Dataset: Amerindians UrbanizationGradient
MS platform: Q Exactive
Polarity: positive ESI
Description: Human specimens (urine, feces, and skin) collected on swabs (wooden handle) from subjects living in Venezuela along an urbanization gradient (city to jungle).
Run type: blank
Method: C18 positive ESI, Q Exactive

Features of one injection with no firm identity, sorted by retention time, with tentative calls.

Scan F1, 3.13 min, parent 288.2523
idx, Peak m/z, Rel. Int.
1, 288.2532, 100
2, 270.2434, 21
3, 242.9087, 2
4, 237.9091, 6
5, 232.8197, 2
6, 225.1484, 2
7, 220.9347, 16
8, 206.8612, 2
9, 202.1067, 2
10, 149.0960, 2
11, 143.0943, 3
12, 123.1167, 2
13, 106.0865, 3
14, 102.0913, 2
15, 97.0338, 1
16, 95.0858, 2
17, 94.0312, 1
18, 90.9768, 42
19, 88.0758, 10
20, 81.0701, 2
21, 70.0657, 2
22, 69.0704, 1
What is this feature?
Tentative composition C16H34NO3+. This scan alone may not settle the call.

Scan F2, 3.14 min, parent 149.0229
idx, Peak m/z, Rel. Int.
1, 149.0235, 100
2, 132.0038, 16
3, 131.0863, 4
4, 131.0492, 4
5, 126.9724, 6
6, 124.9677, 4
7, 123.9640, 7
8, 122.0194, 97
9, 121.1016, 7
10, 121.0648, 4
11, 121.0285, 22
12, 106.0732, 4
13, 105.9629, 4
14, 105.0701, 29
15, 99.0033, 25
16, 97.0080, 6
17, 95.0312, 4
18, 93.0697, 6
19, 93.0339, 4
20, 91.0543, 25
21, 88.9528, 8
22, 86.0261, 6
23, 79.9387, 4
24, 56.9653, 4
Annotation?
Tentative composition C8H5O3+. This scan alone may not settle the call. Much of the strong signal is not assigned to this ion.

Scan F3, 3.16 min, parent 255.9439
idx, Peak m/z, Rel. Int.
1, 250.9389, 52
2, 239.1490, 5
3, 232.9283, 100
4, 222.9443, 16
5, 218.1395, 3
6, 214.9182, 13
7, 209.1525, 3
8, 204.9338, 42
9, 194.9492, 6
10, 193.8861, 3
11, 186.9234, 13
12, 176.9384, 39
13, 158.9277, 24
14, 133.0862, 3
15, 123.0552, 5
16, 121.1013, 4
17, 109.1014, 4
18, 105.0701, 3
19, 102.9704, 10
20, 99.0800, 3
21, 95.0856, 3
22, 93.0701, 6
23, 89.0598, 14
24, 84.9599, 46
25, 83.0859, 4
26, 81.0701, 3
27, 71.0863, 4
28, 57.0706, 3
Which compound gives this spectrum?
Likely inorganic or metal-containing ion.
